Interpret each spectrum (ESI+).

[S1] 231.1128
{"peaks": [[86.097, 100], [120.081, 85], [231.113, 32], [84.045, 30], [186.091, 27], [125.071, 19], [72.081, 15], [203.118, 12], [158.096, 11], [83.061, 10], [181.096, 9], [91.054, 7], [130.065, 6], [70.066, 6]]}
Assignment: Ion formula C13H15N2O2+; adduct and structure open. Class: Carboxylic acids and derivatives. tR 0.9 min.
Peak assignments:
- 70.066 C4H8N+
- 72.081 C4H10N+
- 83.061 C4H7N2+
- 84.045 C4H6NO+
- 91.054 C7H7+
- 120.081 C8H10N+
- 125.071 C6H9N2O+
- 130.065 C9H8N+
- 158.096 C11H12N+ (loss of C2H3NO2)
- 181.096 C9H13N2O2+ (loss of C4H2)
- 186.091 C12H12NO+ (loss of CH3NO)
- 203.118 C12H15N2O+ (loss of CO)
- 231.113 C13H15N2O2+ precursor

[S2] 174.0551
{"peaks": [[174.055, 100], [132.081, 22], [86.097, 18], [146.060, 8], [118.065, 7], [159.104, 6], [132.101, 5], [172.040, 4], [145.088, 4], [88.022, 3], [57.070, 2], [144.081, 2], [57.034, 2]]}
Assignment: Tentative composition C10H8NO2+. tR 1.5 min.

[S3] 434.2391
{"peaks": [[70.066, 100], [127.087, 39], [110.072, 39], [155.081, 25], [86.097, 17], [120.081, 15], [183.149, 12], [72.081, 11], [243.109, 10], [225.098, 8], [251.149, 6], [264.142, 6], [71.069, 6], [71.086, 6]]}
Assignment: Low-mass fragments fit 155.081 C7H11N2O2+, 127.087 C6H11N2O+, 120.081 C8H10N+, 110.072 C5H8N3+, 86.097 C5H12N+, 72.081 C4H10N+, 71.086 C5H11+. tR 2.5 min.

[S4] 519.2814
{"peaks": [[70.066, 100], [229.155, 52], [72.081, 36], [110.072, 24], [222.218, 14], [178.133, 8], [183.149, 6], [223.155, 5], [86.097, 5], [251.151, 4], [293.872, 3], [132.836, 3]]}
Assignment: Tentative composition C26H39N4O7+. tR 3.2 min.
Peak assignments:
- 70.066 C4H8N+
- 72.081 C4H10N+
- 86.097 C5H12N+
- 110.072 C5H8N3+
- 178.133 C10H16N3+
- 183.149 C10H19N2O+
- 223.155 C10H23O5+
- 229.155 C11H21N2O3+
- 251.151 C12H19N4O2+

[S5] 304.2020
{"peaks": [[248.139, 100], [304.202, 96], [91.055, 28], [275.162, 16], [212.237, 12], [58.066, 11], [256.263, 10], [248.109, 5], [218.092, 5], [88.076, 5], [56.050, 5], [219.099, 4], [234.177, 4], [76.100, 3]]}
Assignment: Tentative composition C17H26N3O2+. tR 4.5 min.
Peak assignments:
- 56.050 C3H6N+
- 58.066 C3H8N+
- 88.076 C4H10NO+
- 91.055 C7H7+
- 218.092 C11H12N3O2+ (loss of C6H14)
- 248.139 C13H18N3O2+ (loss of C4H8)
- 304.202 C17H26N3O2+ precursor

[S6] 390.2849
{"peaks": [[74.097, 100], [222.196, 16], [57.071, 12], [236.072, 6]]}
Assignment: Tentative composition C20H40NO6+. tR 5.2 min.
Peak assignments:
- 57.071 C4H9+
- 74.097 C4H12N+

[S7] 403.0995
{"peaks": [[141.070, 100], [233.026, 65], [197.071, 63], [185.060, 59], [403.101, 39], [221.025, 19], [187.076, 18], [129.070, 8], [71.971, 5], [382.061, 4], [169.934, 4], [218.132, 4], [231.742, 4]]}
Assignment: Low-mass fragments fit 141.070 C11H9+, 129.070 C10H9+. Candidate ion formulas, none certain: C19H20ClN4O2S+ (85% of fragment height). tR 6.0 min.

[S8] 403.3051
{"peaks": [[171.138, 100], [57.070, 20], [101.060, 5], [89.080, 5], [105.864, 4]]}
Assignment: [M+H]+ of C22H42O6; best candidate, uncertain: Triethylene glycol bis(2-ethylhexanoate), CCCCC(CC)C(=O)OCCOCCOCCOC(=O)C(CC)CCCC. tR 6.2 min.
Possible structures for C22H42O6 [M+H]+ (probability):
- Triethylene glycol bis(2-ethylhexanoate), CCCCC(CC)C(=O)OCCOCCOCCOC(=O)C(CC)CCCC, p=0.58
- Span 40, CCCCCCCCCCCCCCCC(=O)OCC(O)C1OCC(O)C1O, p=0.12
- 2-[2-[2-(2-ethylhexanoyloxy)ethoxy]ethoxy]ethyl octanoate, CCCCCCCC(=O)OCCOCCOCCOC(=O)C(CC)CCCC, p=0.11
- CCCCC(CC)C(=O)OCCOCCOC(CCCC)(C(=O)O)C(C)CC, p=0.04
- CCCCC(CC)C(=O)OCCOCCOC(CC)(CCCC)C(=O)OCC, p=0.03
- not listed, p=0.12
Peak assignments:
- 57.070 C4H9+
- 101.060 C5H9O2+
- 171.138 C10H19O2+

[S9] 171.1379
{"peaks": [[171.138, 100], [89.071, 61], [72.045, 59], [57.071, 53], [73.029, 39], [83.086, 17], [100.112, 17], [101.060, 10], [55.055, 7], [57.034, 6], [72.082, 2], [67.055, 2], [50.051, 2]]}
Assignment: C10H19O2+; most likely C10H18O2 as [M+H]+. No structure assigned. tR 6.2 min.

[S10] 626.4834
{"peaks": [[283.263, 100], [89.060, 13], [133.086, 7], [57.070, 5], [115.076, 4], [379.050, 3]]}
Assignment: [M+NH4]+ of C32H64O10; probably CCCCCCCCCCCCCCCC(=O)OCCOCCOCCOCCOCCOCCOCCOCCO or a near isomer. Class: Fatty Acyls. tR 6.2 min.
Possible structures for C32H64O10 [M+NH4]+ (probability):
- CCCCCCCCCCCCCCCC(=O)OCCOCCOCCOCCOCCOCCOCCOCCO, p=0.78
- not listed, p=0.22
Peak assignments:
- 57.070 C4H9+
- 89.060 C4H9O2+
- 133.086 C6H13O3+
- 283.263 C18H35O2+

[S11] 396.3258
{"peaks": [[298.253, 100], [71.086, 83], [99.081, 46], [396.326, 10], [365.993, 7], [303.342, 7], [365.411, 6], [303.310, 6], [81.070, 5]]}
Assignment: Tentative composition C27H42NO+. tR 6.6 min.
Peak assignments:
- 71.086 C5H11+
- 81.070 C6H9+
- 99.081 C6H11O+
- 298.253 C21H32N+ (loss of C6H10O)
- 396.326 C27H42NO+ precursor

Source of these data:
Organisms in the study include: Botrytis cinerea, Bacillus subtilis
Mass spectrometer: Q Exactive HF
Preparation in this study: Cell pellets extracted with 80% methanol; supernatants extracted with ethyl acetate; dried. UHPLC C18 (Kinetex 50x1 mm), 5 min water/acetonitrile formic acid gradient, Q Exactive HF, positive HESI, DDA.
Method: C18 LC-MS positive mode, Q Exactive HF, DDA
Title: Botrytis-Bacillus - Interaction
